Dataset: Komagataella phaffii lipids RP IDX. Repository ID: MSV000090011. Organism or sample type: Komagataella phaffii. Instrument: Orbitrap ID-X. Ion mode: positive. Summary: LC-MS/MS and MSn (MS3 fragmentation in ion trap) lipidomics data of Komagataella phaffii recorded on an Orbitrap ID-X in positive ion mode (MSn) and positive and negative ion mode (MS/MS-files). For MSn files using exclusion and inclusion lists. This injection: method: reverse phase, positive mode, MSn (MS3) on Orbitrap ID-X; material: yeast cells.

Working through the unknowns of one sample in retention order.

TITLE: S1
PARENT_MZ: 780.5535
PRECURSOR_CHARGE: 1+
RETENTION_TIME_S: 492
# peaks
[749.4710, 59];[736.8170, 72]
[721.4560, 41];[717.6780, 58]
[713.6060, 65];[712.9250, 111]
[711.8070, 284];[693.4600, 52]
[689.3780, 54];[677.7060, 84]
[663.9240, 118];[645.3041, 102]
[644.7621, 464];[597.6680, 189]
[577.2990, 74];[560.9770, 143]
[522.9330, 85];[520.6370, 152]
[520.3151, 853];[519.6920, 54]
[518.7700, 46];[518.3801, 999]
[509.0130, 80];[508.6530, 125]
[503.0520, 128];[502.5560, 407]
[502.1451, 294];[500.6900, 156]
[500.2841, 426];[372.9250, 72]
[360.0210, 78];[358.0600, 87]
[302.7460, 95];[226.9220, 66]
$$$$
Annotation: Best ion formula, uncertain: C44H79NO8P+. Some main peaks are unassigned, so the spectrum may be mixed.

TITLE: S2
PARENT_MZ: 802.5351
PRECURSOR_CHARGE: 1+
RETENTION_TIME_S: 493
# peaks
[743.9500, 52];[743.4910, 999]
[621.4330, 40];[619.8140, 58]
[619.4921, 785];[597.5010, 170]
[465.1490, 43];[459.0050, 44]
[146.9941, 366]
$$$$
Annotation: Composition C44H78NNaO8P+; not identified further. A better scan would help confirm this.

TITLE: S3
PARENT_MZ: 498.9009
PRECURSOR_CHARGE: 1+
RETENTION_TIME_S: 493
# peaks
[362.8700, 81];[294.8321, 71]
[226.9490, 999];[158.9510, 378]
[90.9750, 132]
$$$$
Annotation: Likely inorganic or metal-containing ion. Estimated probability 0.65.

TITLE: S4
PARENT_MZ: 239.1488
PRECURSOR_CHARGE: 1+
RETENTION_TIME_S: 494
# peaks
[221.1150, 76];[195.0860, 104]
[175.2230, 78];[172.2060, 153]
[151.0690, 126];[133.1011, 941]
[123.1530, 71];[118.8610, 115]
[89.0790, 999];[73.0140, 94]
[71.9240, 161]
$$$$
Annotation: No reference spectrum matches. Formula: undetermined.

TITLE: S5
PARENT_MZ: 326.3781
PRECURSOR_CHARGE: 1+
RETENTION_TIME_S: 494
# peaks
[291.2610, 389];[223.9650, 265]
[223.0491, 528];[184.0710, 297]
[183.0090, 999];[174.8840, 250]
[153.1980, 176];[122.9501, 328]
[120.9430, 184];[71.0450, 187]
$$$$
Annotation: Best ion formula, uncertain: C22H48N+. Some main peaks are unassigned, so the spectrum may be mixed.

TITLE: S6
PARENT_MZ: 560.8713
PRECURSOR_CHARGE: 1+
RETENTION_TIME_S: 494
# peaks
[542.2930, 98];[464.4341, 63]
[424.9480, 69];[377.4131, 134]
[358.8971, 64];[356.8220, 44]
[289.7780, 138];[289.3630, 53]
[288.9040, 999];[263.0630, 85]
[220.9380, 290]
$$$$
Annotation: Likely inorganic or metal-containing ion. Estimated probability 0.65.

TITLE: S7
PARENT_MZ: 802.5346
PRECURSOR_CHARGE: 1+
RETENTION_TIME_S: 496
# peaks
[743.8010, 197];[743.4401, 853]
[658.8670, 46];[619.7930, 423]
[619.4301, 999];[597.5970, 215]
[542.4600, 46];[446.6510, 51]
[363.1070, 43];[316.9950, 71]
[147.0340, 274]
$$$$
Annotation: Best ion formula, uncertain: C44H78NNaO8P+. A better scan would help confirm this. Estimated probability 0.90.
Assigned peaks: 597.5970 C42H77O+; 619.4301 C31H65NaO8P+

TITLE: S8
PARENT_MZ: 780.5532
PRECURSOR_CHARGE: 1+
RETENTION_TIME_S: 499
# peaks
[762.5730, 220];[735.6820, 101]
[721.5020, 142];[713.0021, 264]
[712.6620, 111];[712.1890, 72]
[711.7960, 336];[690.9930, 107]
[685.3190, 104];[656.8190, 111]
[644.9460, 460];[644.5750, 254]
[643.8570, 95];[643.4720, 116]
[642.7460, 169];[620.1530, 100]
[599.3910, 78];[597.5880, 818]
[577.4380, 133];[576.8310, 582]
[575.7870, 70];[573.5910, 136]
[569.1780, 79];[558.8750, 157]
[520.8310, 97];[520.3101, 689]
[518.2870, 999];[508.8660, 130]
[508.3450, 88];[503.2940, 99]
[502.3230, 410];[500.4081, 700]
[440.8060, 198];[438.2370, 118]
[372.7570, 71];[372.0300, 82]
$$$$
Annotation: A weak lead: PC 36:5, C44H78NO8P, [M+H]+. Some main peaks are unassigned, so the spectrum may be mixed.
